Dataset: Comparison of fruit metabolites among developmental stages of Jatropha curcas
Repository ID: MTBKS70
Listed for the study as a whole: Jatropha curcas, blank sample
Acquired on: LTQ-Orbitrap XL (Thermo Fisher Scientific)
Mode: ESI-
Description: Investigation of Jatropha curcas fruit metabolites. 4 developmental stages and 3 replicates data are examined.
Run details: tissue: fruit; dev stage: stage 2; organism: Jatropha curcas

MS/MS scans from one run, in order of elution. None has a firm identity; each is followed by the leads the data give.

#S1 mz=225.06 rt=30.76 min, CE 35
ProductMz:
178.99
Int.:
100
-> Ion formula probably C7H13O8-.

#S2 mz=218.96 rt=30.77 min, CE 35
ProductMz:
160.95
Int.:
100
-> Ion formula probably C8H5Cl2O3-. This scan alone may not settle the call.

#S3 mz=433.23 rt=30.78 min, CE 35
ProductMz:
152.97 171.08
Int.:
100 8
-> Ion formula probably C21H38O7P-. This scan alone may not settle the call.

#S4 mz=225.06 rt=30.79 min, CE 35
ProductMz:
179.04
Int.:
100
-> Ion formula probably C7H13O8-. This scan alone may not settle the call.

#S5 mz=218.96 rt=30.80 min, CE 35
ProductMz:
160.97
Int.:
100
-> Ion formula probably C8H5Cl2O3-.

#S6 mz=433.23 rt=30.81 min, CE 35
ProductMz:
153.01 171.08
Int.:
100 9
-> Ion formula probably C21H38O7P-. This scan alone may not settle the call.

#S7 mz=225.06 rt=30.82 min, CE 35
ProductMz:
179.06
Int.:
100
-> Ion formula probably C7H13O8-. This scan alone may not settle the call.

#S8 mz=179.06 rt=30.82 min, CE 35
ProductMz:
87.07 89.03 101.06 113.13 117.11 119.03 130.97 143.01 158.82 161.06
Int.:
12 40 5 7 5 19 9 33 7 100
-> Ion formula probably C6H11O6-. This ion alone may not settle the call.

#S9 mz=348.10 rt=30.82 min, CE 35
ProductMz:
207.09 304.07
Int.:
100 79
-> [M-H]- of C16H19N3O4S; a weak lead is Ampicillin, CC1(C)SC2C(NC(=O)C(N)c3ccccc3)C(=O)N2C1C(=O)O or something close to it. This scan alone may not settle the call. (p = 0.54).
Possible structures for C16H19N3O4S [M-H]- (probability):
Ampicillin, CC1(C)SC2C(NC(=O)C(N)c3ccccc3)C(=O)N2C1C(=O)O: 54%
Penicillin T, CC1(C)SC2C(NC(=O)Cc3ccc(N)cc3)C(=O)N2C1C(=O)O: 4%
none of these: 42%

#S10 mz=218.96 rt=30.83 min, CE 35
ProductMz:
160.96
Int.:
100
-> Ion formula probably C8H5Cl2O3-. (p = 0.89)

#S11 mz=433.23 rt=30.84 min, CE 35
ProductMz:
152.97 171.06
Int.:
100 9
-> Ion formula probably C21H38O7P-. This scan alone may not settle the call.

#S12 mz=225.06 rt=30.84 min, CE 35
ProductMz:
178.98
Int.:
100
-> Ion formula probably C7H13O8-. This scan alone may not settle the call.

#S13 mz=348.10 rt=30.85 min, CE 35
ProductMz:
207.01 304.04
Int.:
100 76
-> [M-H]- of C16H19N3O4S; a weak lead is Ampicillin, CC1(C)SC2C(NC(=O)C(N)c3ccccc3)C(=O)N2C1C(=O)O or something close to it. This scan alone may not settle the call. (p = 0.54).
Possible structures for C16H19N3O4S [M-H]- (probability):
Ampicillin, CC1(C)SC2C(NC(=O)C(N)c3ccccc3)C(=O)N2C1C(=O)O: 54%
Penicillin T, CC1(C)SC2C(NC(=O)Cc3ccc(N)cc3)C(=O)N2C1C(=O)O: 4%
none of these: 42%

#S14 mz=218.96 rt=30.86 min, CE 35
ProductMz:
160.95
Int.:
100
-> Ion formula probably C8H5Cl2O3-.

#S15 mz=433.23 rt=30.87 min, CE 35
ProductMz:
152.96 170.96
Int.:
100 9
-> A weak lead: LPA 18:2, C21H39O7P, [M-H]-. This scan alone may not settle the call. (p = 0.66)

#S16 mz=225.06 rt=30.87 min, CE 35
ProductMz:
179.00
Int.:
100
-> Ion formula probably C7H13O8-. This scan alone may not settle the call.

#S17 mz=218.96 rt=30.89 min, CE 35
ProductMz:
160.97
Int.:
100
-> Composition C8H5Cl2O3-; not identified further. This scan alone may not settle the call.

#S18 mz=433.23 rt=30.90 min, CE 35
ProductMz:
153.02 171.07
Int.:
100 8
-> A weak lead: LPA 18:2, C21H39O7P, [M-H]-. This scan alone may not settle the call. (p = 0.67)

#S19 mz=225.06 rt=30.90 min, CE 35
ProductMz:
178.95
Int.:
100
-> Ion formula probably C7H13O8-. This scan alone may not settle the call.

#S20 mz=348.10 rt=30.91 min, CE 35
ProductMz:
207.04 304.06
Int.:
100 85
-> [M-H]- of C16H19N3O4S; a weak lead is Ampicillin, CC1(C)SC2C(NC(=O)C(N)c3ccccc3)C(=O)N2C1C(=O)O or something close to it. This scan alone may not settle the call. (p = 0.54).
Possible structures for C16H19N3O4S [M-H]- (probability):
Ampicillin, CC1(C)SC2C(NC(=O)C(N)c3ccccc3)C(=O)N2C1C(=O)O: 54%
Penicillin T, CC1(C)SC2C(NC(=O)Cc3ccc(N)cc3)C(=O)N2C1C(=O)O: 4%
none of these: 42%

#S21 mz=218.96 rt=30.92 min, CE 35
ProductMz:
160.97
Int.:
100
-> Ion formula probably C8H5Cl2O3-. This scan alone may not settle the call.

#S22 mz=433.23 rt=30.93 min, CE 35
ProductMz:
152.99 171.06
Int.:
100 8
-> Ion formula probably C21H38O7P-.

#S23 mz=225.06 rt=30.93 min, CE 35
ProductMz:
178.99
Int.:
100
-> Ion formula probably C7H13O8-. This scan alone may not settle the call.

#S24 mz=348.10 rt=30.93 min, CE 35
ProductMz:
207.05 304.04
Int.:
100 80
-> [M-H]- of C16H19N3O4S; a weak lead is Ampicillin, CC1(C)SC2C(NC(=O)C(N)c3ccccc3)C(=O)N2C1C(=O)O or something close to it. This scan alone may not settle the call. (p = 0.68).
Possible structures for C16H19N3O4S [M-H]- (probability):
Ampicillin, CC1(C)SC2C(NC(=O)C(N)c3ccccc3)C(=O)N2C1C(=O)O: 68%
Penicillin T, CC1(C)SC2C(NC(=O)Cc3ccc(N)cc3)C(=O)N2C1C(=O)O: 3%
none of these: 29%

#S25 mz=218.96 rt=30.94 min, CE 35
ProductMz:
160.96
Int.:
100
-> Composition C8H5Cl2O3-; not identified further. (p = 0.98)

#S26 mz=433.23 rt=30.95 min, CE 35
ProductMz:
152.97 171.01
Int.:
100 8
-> Ion formula probably C21H38O7P-. This scan alone may not settle the call.

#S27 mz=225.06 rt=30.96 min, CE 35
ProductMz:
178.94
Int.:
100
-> Ion formula probably C7H13O8-.

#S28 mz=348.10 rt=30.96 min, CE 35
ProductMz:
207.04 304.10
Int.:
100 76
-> [M-H]- of C16H19N3O4S; a weak lead is Ampicillin, CC1(C)SC2C(NC(=O)C(N)c3ccccc3)C(=O)N2C1C(=O)O or something close to it. This scan alone may not settle the call. (p = 0.54).
Possible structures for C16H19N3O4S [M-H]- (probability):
Ampicillin, CC1(C)SC2C(NC(=O)C(N)c3ccccc3)C(=O)N2C1C(=O)O: 54%
Penicillin T, CC1(C)SC2C(NC(=O)Cc3ccc(N)cc3)C(=O)N2C1C(=O)O: 4%
none of these: 42%

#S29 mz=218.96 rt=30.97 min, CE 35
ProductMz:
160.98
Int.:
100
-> Ion formula probably C8H5Cl2O3-.

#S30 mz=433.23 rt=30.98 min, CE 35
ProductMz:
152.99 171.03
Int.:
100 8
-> Ion formula probably C21H38O7P-.

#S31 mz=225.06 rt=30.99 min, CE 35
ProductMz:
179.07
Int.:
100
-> Ion formula probably C7H13O8-.

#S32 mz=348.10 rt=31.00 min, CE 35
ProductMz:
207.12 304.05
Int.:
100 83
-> Ion formula probably C16H18N3O4S-. This scan alone may not settle the call.

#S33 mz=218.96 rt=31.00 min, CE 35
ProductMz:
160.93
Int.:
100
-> Ion formula probably C8H5Cl2O3-.

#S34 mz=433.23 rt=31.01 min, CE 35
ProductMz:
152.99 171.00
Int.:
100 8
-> A weak lead: LPA 18:2, C21H39O7P, [M-H]-. This scan alone may not settle the call. (p = 0.67)
